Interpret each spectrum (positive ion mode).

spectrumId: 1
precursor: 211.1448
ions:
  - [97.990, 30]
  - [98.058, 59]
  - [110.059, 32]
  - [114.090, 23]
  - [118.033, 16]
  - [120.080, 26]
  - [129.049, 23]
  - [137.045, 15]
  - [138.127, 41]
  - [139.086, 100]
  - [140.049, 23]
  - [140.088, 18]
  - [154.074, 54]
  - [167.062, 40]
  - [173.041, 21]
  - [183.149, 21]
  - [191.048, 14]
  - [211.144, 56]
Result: Ion C11H19N2O2+, likely [M+H]+ of C11H18N2O2; structure open. This scan alone may not settle the call. (p = 0.73). RT 253 s.
Chance of each structure for C11H18N2O2 [M+H]+: 15% Cyclo(proline-leucine), CC(C)CC1NC(=O)C2CCCN2C1=O | 85% other
Peak formulas, by exact mass: 98.058 C5H8NO+ | 110.059 C6H8NO+ | 114.090 C6H12NO+ (C5H7NO lost) | 120.080 C8H10N+ (C3H9NO2 lost) | 138.127 C9H16N+ (C2H3NO2 lost) | 139.086 C7H11N2O+ (C4H8O lost) | 183.149 C10H19N2O+ (CO lost) | 211.144 C11H19N2O2+ (precursor)

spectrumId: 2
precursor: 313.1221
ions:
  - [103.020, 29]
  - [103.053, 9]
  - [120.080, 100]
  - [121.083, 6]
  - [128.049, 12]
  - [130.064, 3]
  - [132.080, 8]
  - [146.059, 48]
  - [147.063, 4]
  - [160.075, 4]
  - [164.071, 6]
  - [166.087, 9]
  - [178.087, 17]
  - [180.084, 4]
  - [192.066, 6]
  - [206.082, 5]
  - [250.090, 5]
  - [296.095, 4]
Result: Ion C14H21N2O4S+, likely [M+H]+ of C14H20N2O4S; structure open. (p = 0.78). RT 254 s.
Chance of each structure for C14H20N2O4S [M+H]+: 10% CSCC(N)C(O)C(=O)NC(Cc1ccccc1)C(=O)O (in silico) | 90% other
Peak formulas, by exact mass: 103.020 C4H7OS+ | 103.053 C8H7+ | 120.080 C8H10N+ | 128.049 C9H6N+ | 132.080 C9H10N+ | 146.059 C9H8NO+ | 160.075 C10H10NO+ | 250.090 C13H16NO2S+ (CH5NO2 lost) | 296.095 C14H18NO4S+ (NH3 lost)

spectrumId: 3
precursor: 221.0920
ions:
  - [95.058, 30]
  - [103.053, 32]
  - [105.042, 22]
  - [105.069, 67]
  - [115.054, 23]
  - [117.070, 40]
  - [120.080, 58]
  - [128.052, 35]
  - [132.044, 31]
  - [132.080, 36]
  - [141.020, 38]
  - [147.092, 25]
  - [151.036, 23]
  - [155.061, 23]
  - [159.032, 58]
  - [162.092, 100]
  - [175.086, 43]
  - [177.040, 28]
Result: Ion formula probably C11H13N2O3+. (p = 0.53). RT 255 s.
Chance of each structure for C11H12N2O3 [M+H]+: 14% 2-hydroxy-tryptophan, NC(Cc1c(O)[nH]c2ccccc12)C(=O)O | 86% other
Peak formulas, by exact mass: 103.053 C8H7+ | 105.042 C6H5N2+ | 105.069 C8H9+ | 115.054 C9H7+ | 117.070 C9H9+ | 120.080 C8H10N+ | 132.044 C8H6NO+ (C3H7NO2 lost) | 132.080 C9H10N+ (C2H3NO3 lost) | 147.092 C9H11N2+ (C2H2O3 lost) | 155.061 C10H7N2+ (CH6O3 lost) | 162.092 C10H12NO+ (CHNO2 lost) | 175.086 C10H11N2O+ (CH2O2 lost)

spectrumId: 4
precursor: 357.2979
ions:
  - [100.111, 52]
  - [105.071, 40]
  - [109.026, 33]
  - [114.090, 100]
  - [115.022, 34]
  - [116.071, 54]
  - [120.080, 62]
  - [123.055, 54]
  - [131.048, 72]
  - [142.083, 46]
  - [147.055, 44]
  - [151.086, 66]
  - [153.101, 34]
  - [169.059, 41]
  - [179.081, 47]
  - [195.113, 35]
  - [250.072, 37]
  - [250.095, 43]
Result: By mass alone: 116.071 C5H10NO2+, 100.111 C6H14N+. RT 283 s.

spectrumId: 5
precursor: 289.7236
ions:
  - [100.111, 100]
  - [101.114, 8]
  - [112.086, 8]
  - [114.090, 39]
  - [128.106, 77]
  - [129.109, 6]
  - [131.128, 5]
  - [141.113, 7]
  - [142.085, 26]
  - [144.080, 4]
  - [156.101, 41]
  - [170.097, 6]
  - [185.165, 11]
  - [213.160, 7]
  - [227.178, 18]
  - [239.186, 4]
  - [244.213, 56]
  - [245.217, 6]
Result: Not annotated. RT 293 s.

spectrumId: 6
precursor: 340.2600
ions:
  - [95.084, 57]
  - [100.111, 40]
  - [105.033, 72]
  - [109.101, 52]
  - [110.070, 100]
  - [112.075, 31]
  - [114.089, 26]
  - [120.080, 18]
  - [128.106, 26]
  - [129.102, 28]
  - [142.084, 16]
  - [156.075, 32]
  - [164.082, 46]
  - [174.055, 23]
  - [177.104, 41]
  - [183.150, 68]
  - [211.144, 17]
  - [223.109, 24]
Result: By mass alone: 100.111 C6H14N+. RT 296 s.

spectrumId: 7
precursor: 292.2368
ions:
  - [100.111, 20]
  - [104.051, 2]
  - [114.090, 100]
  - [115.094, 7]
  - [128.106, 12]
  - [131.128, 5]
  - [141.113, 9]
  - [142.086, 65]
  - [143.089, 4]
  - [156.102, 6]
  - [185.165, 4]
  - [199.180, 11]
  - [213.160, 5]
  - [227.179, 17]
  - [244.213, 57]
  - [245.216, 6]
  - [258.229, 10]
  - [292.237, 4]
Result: By mass alone: 131.128 C5H15N4+, 100.111 C6H14N+. RT 297 s.

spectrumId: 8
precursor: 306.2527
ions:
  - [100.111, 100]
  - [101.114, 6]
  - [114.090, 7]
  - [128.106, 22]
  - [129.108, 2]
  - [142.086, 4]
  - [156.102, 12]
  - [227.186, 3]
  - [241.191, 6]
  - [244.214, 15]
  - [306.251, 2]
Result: Ranked ion formulas (unconfirmed): C18H32N3O+, score 0.44. By mass alone: 100.111 C6H14N+. RT 314 s.

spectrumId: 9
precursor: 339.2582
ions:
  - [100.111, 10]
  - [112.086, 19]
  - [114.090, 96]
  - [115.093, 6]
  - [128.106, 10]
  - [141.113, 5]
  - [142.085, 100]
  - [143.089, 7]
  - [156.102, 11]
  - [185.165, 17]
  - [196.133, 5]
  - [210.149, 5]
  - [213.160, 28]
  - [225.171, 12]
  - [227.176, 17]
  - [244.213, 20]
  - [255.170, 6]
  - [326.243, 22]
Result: Ranked ion formulas (unconfirmed): C19H35N2O3+, score 0.11. By mass alone: 100.111 C6H14N+. RT 316 s.

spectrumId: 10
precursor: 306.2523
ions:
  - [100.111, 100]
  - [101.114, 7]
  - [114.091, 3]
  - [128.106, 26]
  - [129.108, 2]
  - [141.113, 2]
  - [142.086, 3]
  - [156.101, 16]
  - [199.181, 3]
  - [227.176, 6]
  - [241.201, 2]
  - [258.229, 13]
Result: Ranked ion formulas (unconfirmed): C18H32N3O+, score 0.44. By mass alone: 100.111 C6H14N+. RT 320 s.

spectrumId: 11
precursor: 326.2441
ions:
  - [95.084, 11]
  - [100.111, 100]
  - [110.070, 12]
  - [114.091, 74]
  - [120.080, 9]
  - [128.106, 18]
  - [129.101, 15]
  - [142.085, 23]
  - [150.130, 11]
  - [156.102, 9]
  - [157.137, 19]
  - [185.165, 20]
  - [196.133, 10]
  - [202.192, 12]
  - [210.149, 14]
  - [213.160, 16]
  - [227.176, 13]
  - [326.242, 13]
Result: Ranked ion formulas (unconfirmed): C15H37NO4P+, score 0.18. By mass alone: 100.111 C6H14N+. RT 321 s.

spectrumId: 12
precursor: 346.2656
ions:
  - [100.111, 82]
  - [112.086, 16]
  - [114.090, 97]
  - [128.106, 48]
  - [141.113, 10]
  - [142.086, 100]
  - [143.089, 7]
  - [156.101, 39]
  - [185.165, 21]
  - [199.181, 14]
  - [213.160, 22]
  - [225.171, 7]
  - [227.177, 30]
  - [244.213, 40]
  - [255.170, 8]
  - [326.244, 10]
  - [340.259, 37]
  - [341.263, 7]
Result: Ranked ion formulas (unconfirmed): C17H36N3O4+, score 0.08. By mass alone: 100.111 C6H14N+. RT 330 s.

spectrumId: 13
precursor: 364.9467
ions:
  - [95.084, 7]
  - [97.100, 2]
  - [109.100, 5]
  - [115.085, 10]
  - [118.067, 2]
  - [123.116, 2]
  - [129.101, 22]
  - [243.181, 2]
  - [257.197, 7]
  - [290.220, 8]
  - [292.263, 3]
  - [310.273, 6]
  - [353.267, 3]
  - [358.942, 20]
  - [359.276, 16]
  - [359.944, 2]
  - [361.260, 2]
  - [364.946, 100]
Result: By mass alone: 115.085 C5H11N2O+, 97.100 C7H13+. RT 337 s.

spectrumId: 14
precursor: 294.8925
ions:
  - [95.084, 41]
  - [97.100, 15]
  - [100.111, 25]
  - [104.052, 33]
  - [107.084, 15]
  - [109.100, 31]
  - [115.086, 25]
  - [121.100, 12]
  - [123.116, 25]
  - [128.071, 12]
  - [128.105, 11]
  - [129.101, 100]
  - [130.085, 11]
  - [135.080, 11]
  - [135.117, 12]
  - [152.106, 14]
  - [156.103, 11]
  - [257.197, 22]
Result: Unknown. RT 339 s.

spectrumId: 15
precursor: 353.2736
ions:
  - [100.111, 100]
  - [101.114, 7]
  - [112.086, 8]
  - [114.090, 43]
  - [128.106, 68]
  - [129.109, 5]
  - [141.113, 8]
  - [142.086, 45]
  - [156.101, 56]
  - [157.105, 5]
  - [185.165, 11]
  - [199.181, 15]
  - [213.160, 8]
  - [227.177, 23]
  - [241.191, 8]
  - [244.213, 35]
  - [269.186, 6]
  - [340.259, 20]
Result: Ranked ion formulas (unconfirmed): C20H37N2O3+, score 0.13. By mass alone: 100.111 C6H14N+. RT 341 s.

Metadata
Organism: Photorhabdus or Xenorhabdus
MS platform: impact
Study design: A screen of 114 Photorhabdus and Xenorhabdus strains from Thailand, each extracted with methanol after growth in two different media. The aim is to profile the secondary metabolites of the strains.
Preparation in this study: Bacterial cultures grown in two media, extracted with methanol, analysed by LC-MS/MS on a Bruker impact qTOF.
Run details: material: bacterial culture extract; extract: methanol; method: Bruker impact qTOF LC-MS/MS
Dataset: PhotoXeno Thai screen
Keywords: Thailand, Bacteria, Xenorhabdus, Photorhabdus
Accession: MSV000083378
